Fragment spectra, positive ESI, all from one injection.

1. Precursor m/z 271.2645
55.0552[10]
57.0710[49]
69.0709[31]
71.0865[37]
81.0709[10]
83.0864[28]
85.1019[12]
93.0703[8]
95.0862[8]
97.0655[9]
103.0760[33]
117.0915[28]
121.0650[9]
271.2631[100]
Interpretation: Small ions: 117.0915 C6H13O2+, 103.0760 C5H11O2+, 85.1019 C6H13+, 83.0864 C6H11+, 71.0865 C5H11+, 69.0709 C5H9+, 55.0552 C4H7+. No confident formula. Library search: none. Retention time: 5054 s.

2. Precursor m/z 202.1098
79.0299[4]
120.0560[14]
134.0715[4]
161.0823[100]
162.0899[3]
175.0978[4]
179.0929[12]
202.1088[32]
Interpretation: Ion formula C10H12N5+; adduct and structure open. This scan alone may not settle the call. Retention time: 5030 s.
Assigned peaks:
- 79.0299 C4H3N2+
- 120.0560 C6H6N3+ (loss of C4H6N2)
- 161.0823 C8H9N4+ (loss of C2H3N)
- 202.1088 C10H12N5+ precursor

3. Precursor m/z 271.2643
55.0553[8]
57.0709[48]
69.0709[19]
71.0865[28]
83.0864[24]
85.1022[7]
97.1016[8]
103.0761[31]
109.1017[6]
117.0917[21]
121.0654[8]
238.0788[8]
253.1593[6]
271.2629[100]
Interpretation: Small ions: 117.0917 C6H13O2+, 103.0761 C5H11O2+, 97.1016 C7H13+, 85.1022 C6H13+, 83.0864 C6H11+, 71.0865 C5H11+, 69.0709 C5H9+. No confident formula. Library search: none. Retention time: 5024 s.

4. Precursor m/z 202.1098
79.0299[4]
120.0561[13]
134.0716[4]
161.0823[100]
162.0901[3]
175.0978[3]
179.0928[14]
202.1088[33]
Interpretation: Ion formula C10H12N5+; adduct and structure open. This scan alone may not settle the call. Retention time: 5048 s.
Assigned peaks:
- 79.0299 C4H3N2+
- 120.0561 C6H6N3+ (loss of C4H6N2)
- 161.0823 C8H9N4+ (loss of C2H3N)
- 202.1088 C10H12N5+ precursor

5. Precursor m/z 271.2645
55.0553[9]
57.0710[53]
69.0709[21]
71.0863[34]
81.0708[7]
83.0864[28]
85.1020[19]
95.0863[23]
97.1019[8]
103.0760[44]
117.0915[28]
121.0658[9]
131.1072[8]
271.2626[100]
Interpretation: Small ions: 131.1072 C7H15O2+, 117.0915 C6H13O2+, 103.0760 C5H11O2+, 97.1019 C7H13+, 85.1020 C6H13+, 83.0864 C6H11+, 71.0863 C5H11+, 69.0709 C5H9+. No confident formula. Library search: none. Retention time: 5010 s.

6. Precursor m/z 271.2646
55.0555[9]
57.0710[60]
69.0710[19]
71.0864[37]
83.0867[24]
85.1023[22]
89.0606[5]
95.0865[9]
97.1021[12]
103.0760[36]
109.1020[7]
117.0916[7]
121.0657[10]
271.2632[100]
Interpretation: Small ions: 117.0916 C6H13O2+, 103.0760 C5H11O2+, 97.1021 C7H13+, 89.0606 C4H9O2+, 85.1023 C6H13+, 83.0867 C6H11+, 71.0864 C5H11+. No confident formula. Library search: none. Retention time: 5047 s.

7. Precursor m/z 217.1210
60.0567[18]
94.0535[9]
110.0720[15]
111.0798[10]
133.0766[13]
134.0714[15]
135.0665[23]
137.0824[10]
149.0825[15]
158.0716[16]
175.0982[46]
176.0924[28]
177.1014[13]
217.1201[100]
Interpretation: Ion formula probably C10H13N6+. Retention time: 5060 s.
Assigned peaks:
- 94.0535 C5H6N2+•
- 110.0720 C5H8N3+
- 133.0766 C8H9N2+ (loss of C2H4N4)
- 134.0714 C7H8N3+ (loss of C3H5N3)
- 135.0665 C6H7N4+ (loss of C4H6N2)
- 137.0824 C6H9N4+ (loss of C4H4N2)
- 149.0825 C7H9N4+ (loss of C3H4N2)
- 158.0716 C9H8N3+ (loss of CH5N3)
- 175.0982 C9H11N4+ (loss of CH2N2)
- 217.1201 C10H13N6+ precursor

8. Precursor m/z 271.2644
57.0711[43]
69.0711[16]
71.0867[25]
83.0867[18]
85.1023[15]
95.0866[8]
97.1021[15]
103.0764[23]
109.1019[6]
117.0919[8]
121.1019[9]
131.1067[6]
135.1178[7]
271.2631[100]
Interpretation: Small ions: 117.0919 C6H13O2+, 103.0764 C5H11O2+, 97.1021 C7H13+, 85.1023 C6H13+, 83.0867 C6H11+. No confident formula. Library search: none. Retention time: 5035 s.

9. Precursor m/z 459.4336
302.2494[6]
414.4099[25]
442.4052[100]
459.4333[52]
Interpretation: Formula candidates: C30H55N2O+ (44% of fragment height). The first would be C30H54N2O as [M+H]+. If C30H55N2O+: main product ions: 442.4052 C30H52NO+, 302.2494 C20H32NO+. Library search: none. Retention time: 5051 s.

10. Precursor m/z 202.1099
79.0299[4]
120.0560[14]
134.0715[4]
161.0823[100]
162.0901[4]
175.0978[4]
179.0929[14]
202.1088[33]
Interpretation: Ion formula C10H12N5+; adduct and structure open. This scan alone may not settle the call. Retention time: 5061 s.
Assigned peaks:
- 120.0560 C6H6N3+ (loss of C4H6N2)
- 161.0823 C8H9N4+ (loss of C2H3N)
- 202.1088 C10H12N5+ precursor

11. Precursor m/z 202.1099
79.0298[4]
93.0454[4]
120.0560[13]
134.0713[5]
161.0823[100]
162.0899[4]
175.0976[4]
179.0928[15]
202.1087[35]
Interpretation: Ion formula probably C10H12N5+. This scan alone may not settle the call. Retention time: 5041 s.
Assigned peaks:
- 79.0298 C4H3N2+
- 120.0560 C6H6N3+ (loss of C4H6N2)
- 134.0713 C7H8N3+ (loss of C3H4N2)
- 161.0823 C8H9N4+ (loss of C2H3N)
- 202.1087 C10H12N5+ precursor

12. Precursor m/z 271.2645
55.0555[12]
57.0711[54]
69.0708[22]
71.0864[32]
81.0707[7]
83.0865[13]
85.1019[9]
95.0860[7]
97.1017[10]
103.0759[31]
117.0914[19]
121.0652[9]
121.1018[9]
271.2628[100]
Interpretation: Small ions: 103.0759 C5H11O2+, 97.1017 C7H13+, 85.1019 C6H13+, 83.0865 C6H11+, 71.0864 C5H11+, 69.0708 C5H9+. No confident formula. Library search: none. Retention time: 5044 s.

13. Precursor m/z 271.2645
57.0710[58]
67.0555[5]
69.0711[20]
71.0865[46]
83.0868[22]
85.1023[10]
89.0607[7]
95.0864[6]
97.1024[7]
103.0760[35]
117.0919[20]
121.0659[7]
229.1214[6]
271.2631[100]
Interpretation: Small ions: 117.0919 C6H13O2+, 103.0760 C5H11O2+, 97.1024 C7H13+, 89.0607 C4H9O2+, 85.1023 C6H13+, 71.0865 C5H11+. No confident formula. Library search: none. Retention time: 5012 s.

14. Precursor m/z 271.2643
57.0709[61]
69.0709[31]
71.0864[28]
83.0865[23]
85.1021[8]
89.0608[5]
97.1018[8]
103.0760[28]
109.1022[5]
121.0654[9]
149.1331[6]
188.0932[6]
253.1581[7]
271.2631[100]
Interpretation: Small ions: 103.0760 C5H11O2+, 97.1018 C7H13+, 89.0608 C4H9O2+, 85.1021 C6H13+, 83.0865 C6H11+, 71.0864 C5H11+, 69.0709 C5H9+. No confident formula. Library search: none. Retention time: 5030 s.

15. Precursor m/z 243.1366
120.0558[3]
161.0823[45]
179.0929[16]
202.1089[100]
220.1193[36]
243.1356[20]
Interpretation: Ion formula C12H15N6+; adduct and structure open. Another ion of the same compound would help confirm this. Retention time: 5056 s.

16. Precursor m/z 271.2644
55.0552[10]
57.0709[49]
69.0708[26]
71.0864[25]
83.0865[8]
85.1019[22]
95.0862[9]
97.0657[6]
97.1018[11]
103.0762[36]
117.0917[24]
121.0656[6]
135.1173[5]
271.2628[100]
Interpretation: Small ions: 117.0917 C6H13O2+, 103.0762 C5H11O2+, 97.1018 C7H13+, 85.1019 C6H13+, 83.0865 C6H11+, 71.0864 C5H11+, 69.0708 C5H9+, 55.0552 C4H7+. No confident formula. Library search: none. Retention time: 5027 s.

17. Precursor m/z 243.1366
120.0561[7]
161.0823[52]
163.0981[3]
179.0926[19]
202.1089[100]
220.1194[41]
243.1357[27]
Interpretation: Ion formula C12H15N6+; adduct and structure open. Another ion of the same compound would help confirm this. Retention time: 5053 s.

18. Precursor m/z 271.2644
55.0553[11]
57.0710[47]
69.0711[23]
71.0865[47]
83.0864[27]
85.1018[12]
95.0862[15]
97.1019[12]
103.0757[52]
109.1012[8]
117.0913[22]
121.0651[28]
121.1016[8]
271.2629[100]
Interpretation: Small ions: 103.0757 C5H11O2+, 97.1019 C7H13+, 85.1018 C6H13+, 83.0864 C6H11+, 71.0865 C5H11+. No confident formula. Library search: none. Retention time: 5037 s.

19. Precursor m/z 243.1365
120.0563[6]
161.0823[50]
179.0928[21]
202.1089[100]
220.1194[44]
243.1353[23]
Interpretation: Ion formula C12H15N6+; adduct and structure open. Another ion of the same compound would help confirm this. Retention time: 5038 s.

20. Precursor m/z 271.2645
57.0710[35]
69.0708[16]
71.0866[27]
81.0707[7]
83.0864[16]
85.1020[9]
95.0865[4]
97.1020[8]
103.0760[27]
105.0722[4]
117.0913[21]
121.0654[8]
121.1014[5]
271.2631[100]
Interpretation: Small ions: 103.0760 C5H11O2+, 97.1020 C7H13+, 85.1020 C6H13+, 83.0864 C6H11+, 71.0866 C5H11+, 69.0708 C5H9+. No confident formula. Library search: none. Retention time: 5056 s.

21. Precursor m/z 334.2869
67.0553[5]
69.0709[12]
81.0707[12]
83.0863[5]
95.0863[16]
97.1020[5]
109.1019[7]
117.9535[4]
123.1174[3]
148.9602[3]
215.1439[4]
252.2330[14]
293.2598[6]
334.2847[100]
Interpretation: Formula candidates: C20H36N3O+ (74% of fragment height). The first would be C20H35N3O as [M+H]+. If C20H36N3O+: assigned ions: 293.2598 C18H33N2O+, 252.2330 C16H30NO+, 123.1174 C9H15+, 109.1019 C8H13+, 97.1020 C7H13+, 95.0863 C7H11+, 83.0863 C6H11+, 81.0707 C6H9+, 69.0709 C5H9+, 67.0553 C5H7+. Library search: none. Retention time: 5009 s.

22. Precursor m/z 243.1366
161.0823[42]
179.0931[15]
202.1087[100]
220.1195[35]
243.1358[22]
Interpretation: Ion formula C12H15N6+; adduct and structure open. Another ion of the same compound would help confirm this. Retention time: 5059 s.

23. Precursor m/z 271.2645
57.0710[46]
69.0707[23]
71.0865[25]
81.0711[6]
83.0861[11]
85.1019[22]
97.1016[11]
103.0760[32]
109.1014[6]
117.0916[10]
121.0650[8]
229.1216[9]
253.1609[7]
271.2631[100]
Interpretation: Small ions: 117.0916 C6H13O2+, 103.0760 C5H11O2+, 97.1016 C7H13+, 85.1019 C6H13+, 83.0861 C6H11+, 71.0865 C5H11+, 69.0707 C5H9+. No confident formula. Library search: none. Retention time: 5057 s.

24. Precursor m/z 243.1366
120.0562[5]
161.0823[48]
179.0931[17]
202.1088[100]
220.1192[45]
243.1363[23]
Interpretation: Ion formula C12H15N6+; adduct and structure open. Another ion of the same compound would help confirm this. Retention time: 5055 s.

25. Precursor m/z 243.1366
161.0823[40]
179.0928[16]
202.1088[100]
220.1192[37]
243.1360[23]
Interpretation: Ion formula C12H15N6+; adduct and structure open. Another ion of the same compound would help confirm this. Retention time: 5061 s.

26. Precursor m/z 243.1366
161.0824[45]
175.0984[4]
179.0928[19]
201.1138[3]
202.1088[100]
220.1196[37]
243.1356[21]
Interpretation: Ion formula C12H15N6+; adduct and structure open. Another ion of the same compound would help confirm this. Retention time: 5041 s.

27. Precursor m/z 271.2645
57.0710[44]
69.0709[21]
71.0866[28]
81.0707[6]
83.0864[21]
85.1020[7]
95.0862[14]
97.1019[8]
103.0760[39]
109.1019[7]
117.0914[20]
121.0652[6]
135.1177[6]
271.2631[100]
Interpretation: Small ions: 117.0914 C6H13O2+, 103.0760 C5H11O2+, 97.1019 C7H13+, 85.1020 C6H13+, 83.0864 C6H11+, 69.0709 C5H9+. No confident formula. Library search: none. Retention time: 5036 s.

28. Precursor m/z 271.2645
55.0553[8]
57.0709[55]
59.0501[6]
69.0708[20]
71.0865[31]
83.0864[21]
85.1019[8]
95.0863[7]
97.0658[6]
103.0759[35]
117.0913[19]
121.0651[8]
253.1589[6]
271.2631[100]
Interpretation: Small ions: 103.0759 C5H11O2+, 85.1019 C6H13+, 83.0864 C6H11+, 71.0865 C5H11+, 69.0708 C5H9+, 59.0501 C3H7O+. No confident formula. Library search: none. Retention time: 5013 s.

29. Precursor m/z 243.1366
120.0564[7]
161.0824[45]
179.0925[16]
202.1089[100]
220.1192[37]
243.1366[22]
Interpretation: Ion formula C12H15N6+; adduct and structure open. Another ion of the same compound would help confirm this. Retention time: 5058 s.

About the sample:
Species: Streptomyces coelicolor
Instrument: Diones UltiMate 3000
Preparation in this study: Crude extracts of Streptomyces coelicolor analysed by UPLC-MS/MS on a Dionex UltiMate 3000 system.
Data set: Streptomyces data August 2019
